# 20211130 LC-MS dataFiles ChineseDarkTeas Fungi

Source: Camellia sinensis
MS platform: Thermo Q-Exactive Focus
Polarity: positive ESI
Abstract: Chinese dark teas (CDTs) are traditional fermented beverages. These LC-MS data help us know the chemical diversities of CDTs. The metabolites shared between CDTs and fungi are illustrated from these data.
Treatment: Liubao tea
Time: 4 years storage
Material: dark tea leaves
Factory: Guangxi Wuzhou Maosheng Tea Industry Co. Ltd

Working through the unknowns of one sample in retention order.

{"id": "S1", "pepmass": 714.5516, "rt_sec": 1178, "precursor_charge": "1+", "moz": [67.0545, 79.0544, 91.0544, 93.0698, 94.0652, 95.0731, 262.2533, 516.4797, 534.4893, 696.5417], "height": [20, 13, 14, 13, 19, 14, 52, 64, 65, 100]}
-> A weak lead: HexCer 34:2;O3, C40H75NO9, [M+H]+.
Peak assignments: 67.0545 = C5H7+; 79.0544 = C6H7+; 91.0544 = C7H7+; 93.0698 = C7H9+; 94.0652 = C6H8N+; 262.2533 = C18H32N+; 516.4797 = C34H62NO2+; 534.4893 = C34H64NO3+; 696.5417 = C40H74NO8+ (H2O lost)

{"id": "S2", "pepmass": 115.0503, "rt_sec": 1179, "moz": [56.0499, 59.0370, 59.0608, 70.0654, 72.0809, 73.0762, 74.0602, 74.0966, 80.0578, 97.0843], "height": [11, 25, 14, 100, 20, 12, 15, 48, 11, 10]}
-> Best ion formula, uncertain: C4H7N2O2+.

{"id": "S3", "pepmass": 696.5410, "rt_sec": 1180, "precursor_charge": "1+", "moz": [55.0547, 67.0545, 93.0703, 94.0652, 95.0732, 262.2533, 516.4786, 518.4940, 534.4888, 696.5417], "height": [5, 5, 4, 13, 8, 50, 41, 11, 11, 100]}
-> A weak lead: HexCer 34:3;O2, C40H73NO8, [M+H]+.
Peak assignments: 55.0547 = C4H7+; 67.0545 = C5H7+; 93.0703 = C7H9+; 94.0652 = C6H8N+; 262.2533 = C18H32N+; 516.4786 = C34H62NO2+; 518.4940 = C34H64NO2+; 534.4888 = C34H64NO3+; 696.5417 = precursor

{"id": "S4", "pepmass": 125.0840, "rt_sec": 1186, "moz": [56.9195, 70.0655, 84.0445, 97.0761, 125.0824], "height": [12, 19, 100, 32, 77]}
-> C5H9N4+; most likely C5H8N4 as [M+H]+. No structure assigned.

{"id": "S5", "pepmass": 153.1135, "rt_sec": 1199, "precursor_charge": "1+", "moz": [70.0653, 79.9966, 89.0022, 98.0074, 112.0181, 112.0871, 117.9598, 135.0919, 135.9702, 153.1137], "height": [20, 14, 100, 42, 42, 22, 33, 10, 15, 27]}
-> Best ion formula, uncertain: C7H13N4+. Much of the strong signal is not assigned to this ion.

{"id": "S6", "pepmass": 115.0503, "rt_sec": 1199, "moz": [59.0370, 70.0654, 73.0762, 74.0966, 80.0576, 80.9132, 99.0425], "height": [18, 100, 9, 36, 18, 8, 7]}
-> Composition C4H7N2O2+; not identified further.

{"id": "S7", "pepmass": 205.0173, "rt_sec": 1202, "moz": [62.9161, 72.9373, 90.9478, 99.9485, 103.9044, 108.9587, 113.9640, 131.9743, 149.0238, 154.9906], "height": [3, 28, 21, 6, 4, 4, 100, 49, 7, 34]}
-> Likely inorganic or metal-containing ion.

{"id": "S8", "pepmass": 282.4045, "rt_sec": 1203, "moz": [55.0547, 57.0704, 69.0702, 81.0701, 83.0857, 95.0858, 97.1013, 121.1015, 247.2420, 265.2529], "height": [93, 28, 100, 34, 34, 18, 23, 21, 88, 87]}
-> Fragments with one fitting formula: 81.0701 C6H9+, 69.0702 C5H9+, 57.0704 C4H9+, 55.0547 C4H7+.
